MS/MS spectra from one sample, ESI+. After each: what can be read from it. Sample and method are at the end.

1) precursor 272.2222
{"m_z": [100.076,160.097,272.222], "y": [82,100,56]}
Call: C15H30NO3+; most likely C15H29NO3 as [M+H]+. No structure assigned. Confidence 0.96. It comes off at 421 s.
Peak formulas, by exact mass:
m/z 100.076 C5H10NO+ loss of C10H20O2
m/z 160.097 C7H14NO3+ loss of C8H16
m/z 272.222 precursor

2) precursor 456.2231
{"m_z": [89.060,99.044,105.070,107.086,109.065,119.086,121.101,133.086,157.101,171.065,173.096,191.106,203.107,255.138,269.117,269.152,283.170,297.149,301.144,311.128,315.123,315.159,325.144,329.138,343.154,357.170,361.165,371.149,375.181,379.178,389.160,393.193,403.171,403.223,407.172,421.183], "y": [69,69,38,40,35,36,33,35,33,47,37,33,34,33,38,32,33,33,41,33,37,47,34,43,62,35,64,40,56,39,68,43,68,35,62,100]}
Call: Best ion formula, uncertain: C22H34NO9+. Confidence 0.81. It comes off at 433 s.
Peak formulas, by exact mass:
m/z 89.060 C4H9O2+
m/z 99.044 C5H7O2+
m/z 105.070 C8H9+
m/z 107.086 C8H11+
m/z 109.065 C7H9O+
m/z 119.086 C9H11+
m/z 121.101 C9H13+
m/z 133.086 C6H13O3+
m/z 157.101 C12H13+
m/z 171.065 C8H11O4+
m/z 173.096 C12H13O+
m/z 191.106 C12H15O2+
m/z 203.107 C13H15O2+
m/z 283.170 C19H23O2+ loss of C3H11NO7
m/z 297.149 C19H21O3+ loss of C3H13NO6
m/z 311.128 C19H19O4+ loss of C3H15NO5
m/z 315.159 C19H23O4+ loss of C3H11NO5
m/z 325.144 C20H21O4+ loss of C2H13NO5
m/z 329.138 C19H21O5+ loss of C3H13NO4
m/z 343.154 C20H23O5+ loss of C2H11NO4
m/z 357.170 C21H25O5+ loss of CH9NO4
m/z 361.165 C20H25O6+ loss of C2H9NO3
m/z 371.149 C21H23O6+ loss of CH11NO3
m/z 375.181 C21H27O6+ loss of CH7NO3
m/z 389.160 C21H25O7+ loss of CH9NO2

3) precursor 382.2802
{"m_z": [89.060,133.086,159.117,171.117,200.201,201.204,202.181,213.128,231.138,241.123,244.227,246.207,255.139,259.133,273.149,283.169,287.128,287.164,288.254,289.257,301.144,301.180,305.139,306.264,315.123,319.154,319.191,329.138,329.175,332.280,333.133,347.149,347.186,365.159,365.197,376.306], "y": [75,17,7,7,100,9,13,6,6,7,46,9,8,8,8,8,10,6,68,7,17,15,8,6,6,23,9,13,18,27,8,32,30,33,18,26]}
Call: The ion is C18H40NO7+. A better scan would help confirm this. Confidence 0.95. It comes off at 411 s.
Peak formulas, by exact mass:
m/z 89.060 C4H9O2+
m/z 133.086 C6H13O3+
m/z 159.117 C12H15+
m/z 171.117 C13H15+
m/z 200.201 C12H26NO+ loss of C6H14O6
m/z 202.181 C11H24NO2+ loss of C7H16O5
m/z 244.227 C14H30NO2+ loss of C4H10O5
m/z 246.207 C13H28NO3+ loss of C5H12O4
m/z 288.254 C16H34NO3+ loss of C2H6O4
m/z 306.264 C16H36NO4+ loss of C2H4O3

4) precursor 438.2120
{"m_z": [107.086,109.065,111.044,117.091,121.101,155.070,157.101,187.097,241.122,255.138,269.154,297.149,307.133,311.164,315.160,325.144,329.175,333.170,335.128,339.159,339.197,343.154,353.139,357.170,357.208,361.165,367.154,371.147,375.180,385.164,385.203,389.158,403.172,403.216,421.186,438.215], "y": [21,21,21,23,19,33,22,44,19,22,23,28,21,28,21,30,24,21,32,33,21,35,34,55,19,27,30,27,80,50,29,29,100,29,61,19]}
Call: C22H32NO8+; most likely C22H28O8 as [M+NH4]+. No structure assigned. Confidence 0.97. It comes off at 428 s.
Peak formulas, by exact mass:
m/z 107.086 C8H11+
m/z 109.065 C7H9O+
m/z 111.044 C6H7O2+
m/z 117.091 C6H13O2+
m/z 121.101 C9H13+
m/z 155.070 C8H11O3+
m/z 157.101 C12H13+
m/z 187.097 C9H15O4+
m/z 241.122 C16H17O2+ loss of C6H15NO6
m/z 255.138 C17H19O2+ loss of C5H13NO6
m/z 269.154 C18H21O2+ loss of C4H11NO6
m/z 297.149 C19H21O3+ loss of C3H11NO5
m/z 307.133 C20H19O3+ loss of C2H13NO5
m/z 311.164 C20H23O3+ loss of C2H9NO5
m/z 315.160 C19H23O4+ loss of C3H9NO4
m/z 325.144 C20H21O4+ loss of C2H11NO4
m/z 329.175 C20H25O4+ loss of C2H7NO4
m/z 333.170 C19H25O5+ loss of C3H7NO3
m/z 335.128 C21H19O4+ loss of CH13NO4
m/z 339.159 C21H23O4+ loss of CH9NO4
m/z 343.154 C20H23O5+ loss of C2H9NO3
m/z 353.139 C21H21O5+ loss of CH11NO3
m/z 357.170 C21H25O5+ loss of CH7NO3
m/z 361.165 C20H25O6+ loss of C2H7NO2
m/z 367.154 C22H23O5+ loss of H9NO3
m/z 375.180 C21H27O6+ loss of CH5NO2
m/z 385.164 C22H25O6+ loss of 2 H2O + NH3
m/z 421.186 C22H29O8+ loss of NH3
m/z 438.215 precursor

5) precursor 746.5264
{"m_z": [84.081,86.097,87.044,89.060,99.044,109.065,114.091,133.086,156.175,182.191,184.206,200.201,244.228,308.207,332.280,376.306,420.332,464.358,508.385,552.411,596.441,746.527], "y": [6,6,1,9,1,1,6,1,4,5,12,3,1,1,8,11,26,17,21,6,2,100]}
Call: Fragments with one fitting formula: 156.175 C10H22N+, 133.086 C6H13O3+, 114.091 C6H12NO+, 89.060 C4H9O2+, 86.097 C5H12N+, 84.081 C5H10N+. Commonly read as 89.060 (polyethylene glycol unit), 86.097 (leucine or isoleucine immonium), 84.081 (lysine or pipecolate immonium), though other structures fit. Tentative formulas, best first: C36H76NO14+ 0.33. It comes off at 412 s.

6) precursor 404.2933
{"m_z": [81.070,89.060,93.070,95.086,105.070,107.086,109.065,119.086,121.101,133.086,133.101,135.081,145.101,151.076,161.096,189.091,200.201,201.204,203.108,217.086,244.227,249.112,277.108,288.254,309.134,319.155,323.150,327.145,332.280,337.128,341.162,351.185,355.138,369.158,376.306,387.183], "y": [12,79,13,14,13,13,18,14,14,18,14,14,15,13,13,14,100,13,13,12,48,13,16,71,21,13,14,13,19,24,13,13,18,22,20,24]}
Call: Fragments with one fitting formula: 151.076 C9H11O2+, 145.101 C11H13+, 135.081 C9H11O+, 133.101 C10H13+, 133.086 C6H13O3+, 121.101 C9H13+, 119.086 C9H11+, 109.065 C7H9O+, 107.086 C8H11+, 105.070 C8H9+, 95.086 C7H11+, 93.070 C7H9+, 89.060 C4H9O2+, 81.070 C6H9+. Commonly read as 133.086 (polyethylene glycol unit), 89.060 (polyethylene glycol unit), though other structures fit. It comes off at 417 s.

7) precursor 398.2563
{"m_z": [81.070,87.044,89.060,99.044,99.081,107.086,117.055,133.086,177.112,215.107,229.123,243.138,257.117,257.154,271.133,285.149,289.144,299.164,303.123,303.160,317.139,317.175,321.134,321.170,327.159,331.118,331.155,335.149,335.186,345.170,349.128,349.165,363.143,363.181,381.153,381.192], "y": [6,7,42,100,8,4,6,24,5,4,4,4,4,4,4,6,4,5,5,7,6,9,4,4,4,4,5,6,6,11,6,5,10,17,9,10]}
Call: Fragments with one fitting formula: 133.086 C6H13O3+, 117.055 C5H9O3+, 99.081 C6H11O+, 99.044 C5H7O2+, 89.060 C4H9O2+, 87.044 C4H7O2+, 81.070 C6H9+. Commonly read as 133.086 (polyethylene glycol unit), 89.060 (polyethylene glycol unit), though other structures fit. It comes off at 424 s.

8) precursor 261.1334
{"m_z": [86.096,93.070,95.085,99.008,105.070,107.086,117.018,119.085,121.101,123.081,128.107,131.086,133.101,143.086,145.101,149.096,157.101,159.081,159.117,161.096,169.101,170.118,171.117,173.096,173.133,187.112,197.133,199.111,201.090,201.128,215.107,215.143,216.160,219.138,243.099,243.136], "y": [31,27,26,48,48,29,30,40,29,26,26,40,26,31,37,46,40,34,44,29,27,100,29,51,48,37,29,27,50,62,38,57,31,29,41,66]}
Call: Fragments with one fitting formula: 170.118 C9H16NO2+, 128.107 C7H14NO+, 123.081 C8H11O+, 121.101 C9H13+, 117.018 C4H5O4+, 107.086 C8H11+, 99.008 C4H3O3+, 95.085 C7H11+, 93.070 C7H9+, 86.096 C5H12N+. Commonly read as 86.096 (leucine or isoleucine immonium), though other structures fit. It comes off at 423 s.

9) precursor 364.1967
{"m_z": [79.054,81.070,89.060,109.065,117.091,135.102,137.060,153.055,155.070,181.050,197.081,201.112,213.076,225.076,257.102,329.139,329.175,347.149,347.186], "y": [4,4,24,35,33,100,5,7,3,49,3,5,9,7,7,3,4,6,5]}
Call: Best ion formula, uncertain: C16H30NO8+. Confidence 0.56. It comes off at 411 s.
Peak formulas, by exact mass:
m/z 79.054 C6H7+
m/z 89.060 C4H9O2+
m/z 109.065 C7H9O+
m/z 117.091 C6H13O2+
m/z 135.102 C6H15O3+
m/z 137.060 C8H9O2+
m/z 153.055 C8H9O3+
m/z 181.050 C9H9O4+ loss of C7H21NO4
m/z 201.112 C10H17O4+ loss of C6H13NO4

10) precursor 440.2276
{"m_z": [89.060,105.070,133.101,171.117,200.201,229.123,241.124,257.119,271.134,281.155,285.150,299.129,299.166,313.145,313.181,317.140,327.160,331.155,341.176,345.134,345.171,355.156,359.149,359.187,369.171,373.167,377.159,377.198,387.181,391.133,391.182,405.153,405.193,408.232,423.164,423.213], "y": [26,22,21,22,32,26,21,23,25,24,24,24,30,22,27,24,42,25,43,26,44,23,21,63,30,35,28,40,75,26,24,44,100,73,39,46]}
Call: The ion is C22H34NO8+. It comes off at 421 s.

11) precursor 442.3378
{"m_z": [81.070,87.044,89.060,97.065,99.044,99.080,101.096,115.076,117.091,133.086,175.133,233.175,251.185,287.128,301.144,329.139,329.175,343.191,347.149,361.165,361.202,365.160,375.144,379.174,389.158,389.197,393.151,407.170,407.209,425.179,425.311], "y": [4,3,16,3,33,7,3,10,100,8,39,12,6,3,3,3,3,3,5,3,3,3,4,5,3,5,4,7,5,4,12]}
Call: Tentatively PPG (7), CC(O)COC(C)COC(C)COC(C)COC(C)COC(C)COC(C)CO or a related isomer (C21H44O8, [M+NH4]+). Confidence 0.56. It comes off at 430 s.
Peak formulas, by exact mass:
m/z 89.060 C4H9O2+
m/z 99.044 C5H7O2+
m/z 99.080 C6H11O+
m/z 115.076 C6H11O2+
m/z 117.091 C6H13O2+
m/z 133.086 C6H13O3+
m/z 175.133 C9H19O3+
m/z 233.175 C12H25O4+
m/z 251.185 C12H27O5+ loss of C9H21NO3
m/z 425.311 C21H45O8+ loss of NH3
Ranked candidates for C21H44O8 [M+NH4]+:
PPG (7), CC(O)COC(C)COC(C)COC(C)COC(C)COC(C)COC(C)CO 0.08
OCCCOCCCOCCCOCCCOCCCOCCCOCCCO 0.03
not listed 0.89

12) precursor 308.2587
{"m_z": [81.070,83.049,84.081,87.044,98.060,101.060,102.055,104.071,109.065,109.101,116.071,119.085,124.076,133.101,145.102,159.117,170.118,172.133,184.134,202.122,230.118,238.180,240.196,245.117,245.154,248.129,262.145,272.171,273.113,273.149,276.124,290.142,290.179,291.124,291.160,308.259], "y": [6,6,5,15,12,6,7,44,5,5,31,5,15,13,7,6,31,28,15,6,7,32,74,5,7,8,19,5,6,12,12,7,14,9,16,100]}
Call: Best ion formula, uncertain: C19H34NO2+. Confidence 0.80. It comes off at 412 s.
Peak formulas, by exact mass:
m/z 81.070 C6H9+
m/z 83.049 C5H7O+
m/z 84.081 C5H10N+
m/z 87.044 C4H7O2+
m/z 98.060 C5H8NO+
m/z 101.060 C5H9O2+
m/z 102.055 C4H8NO2+
m/z 104.071 C4H10NO2+
m/z 109.065 C7H9O+ loss of C12H25NO
m/z 109.101 C8H13+ loss of C11H21NO2
m/z 116.071 C5H10NO2+ loss of C14H24
m/z 119.085 C9H11+ loss of C10H23NO2
m/z 124.076 C7H10NO+ loss of C12H24O
m/z 133.101 C10H13+ loss of C9H21NO2
m/z 145.102 C11H13+ loss of C8H21NO2
m/z 159.117 C12H15+ loss of C7H19NO2
m/z 170.118 C9H16NO2+ loss of C10H18
m/z 172.133 C9H18NO2+ loss of C10H16
m/z 184.134 C10H18NO2+ loss of C9H16
m/z 238.180 C14H24NO2+ loss of C5H10
m/z 240.196 C14H26NO2+ loss of C5H8
m/z 308.259 precursor

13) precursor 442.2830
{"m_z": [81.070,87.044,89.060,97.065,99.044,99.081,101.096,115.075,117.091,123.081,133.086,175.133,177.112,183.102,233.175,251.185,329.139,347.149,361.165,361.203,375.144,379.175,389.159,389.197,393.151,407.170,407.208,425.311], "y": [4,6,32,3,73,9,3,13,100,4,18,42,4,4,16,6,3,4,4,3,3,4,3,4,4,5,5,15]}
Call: Fragments with one fitting formula: 133.086 C6H13O3+, 117.091 C6H13O2+, 115.075 C6H11O2+, 99.081 C6H11O+, 99.044 C5H7O2+, 89.060 C4H9O2+, 87.044 C4H7O2+. Commonly read as 133.086 (polyethylene glycol unit), 89.060 (polyethylene glycol unit), though other structures fit. It comes off at 433 s.

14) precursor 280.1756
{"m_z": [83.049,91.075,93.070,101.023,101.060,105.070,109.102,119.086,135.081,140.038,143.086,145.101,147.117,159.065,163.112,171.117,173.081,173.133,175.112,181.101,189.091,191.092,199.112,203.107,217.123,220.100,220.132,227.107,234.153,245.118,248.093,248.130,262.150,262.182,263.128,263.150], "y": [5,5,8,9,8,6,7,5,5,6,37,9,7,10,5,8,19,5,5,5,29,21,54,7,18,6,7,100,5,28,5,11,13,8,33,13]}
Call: The ion is C12H26NO6+. A better scan would help confirm this. Much of the strong signal is not assigned to this ion. It comes off at 414 s.

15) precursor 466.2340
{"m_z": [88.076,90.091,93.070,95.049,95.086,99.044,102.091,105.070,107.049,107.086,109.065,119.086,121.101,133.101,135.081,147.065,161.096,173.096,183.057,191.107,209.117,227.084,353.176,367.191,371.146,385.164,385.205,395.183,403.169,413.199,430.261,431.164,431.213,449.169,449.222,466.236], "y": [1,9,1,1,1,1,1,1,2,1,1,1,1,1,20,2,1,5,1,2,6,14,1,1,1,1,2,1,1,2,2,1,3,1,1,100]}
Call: Best ion formula, uncertain: C25H37ClNO5+. Confidence 0.61. It comes off at 432 s.
Peak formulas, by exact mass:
m/z 88.076 C4H10NO+
m/z 90.091 C4H12NO+
m/z 95.049 C6H7O+
m/z 105.070 C8H9+
m/z 107.049 C7H7O+
m/z 107.086 C8H11+
m/z 119.086 C9H11+
m/z 133.101 C10H13+
m/z 135.081 C9H11O+
m/z 147.065 C6H11O4+
m/z 161.096 C11H13O+
m/z 173.096 C12H13O+
m/z 183.057 C10H12ClO+
m/z 191.107 C12H15O2+
m/z 209.117 C12H17O3+
m/z 227.084 C12H16ClO2+
m/z 466.236 precursor

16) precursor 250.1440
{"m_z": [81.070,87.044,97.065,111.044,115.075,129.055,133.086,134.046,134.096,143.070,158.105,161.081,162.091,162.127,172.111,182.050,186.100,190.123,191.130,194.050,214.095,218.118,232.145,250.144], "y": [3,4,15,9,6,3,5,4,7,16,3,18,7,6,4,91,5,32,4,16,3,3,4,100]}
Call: The ion is C14H20NO3+. It comes off at 432 s.

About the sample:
Source given for the study: environmental samples
Instrument: Q Exactive
Study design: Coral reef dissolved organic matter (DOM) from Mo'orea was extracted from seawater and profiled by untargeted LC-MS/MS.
Setting: coral reef, Mo'orea
Method: Q Exactive LC-MS/MS, PPL extract
Material: seawater DOM (PPL extract)
Title: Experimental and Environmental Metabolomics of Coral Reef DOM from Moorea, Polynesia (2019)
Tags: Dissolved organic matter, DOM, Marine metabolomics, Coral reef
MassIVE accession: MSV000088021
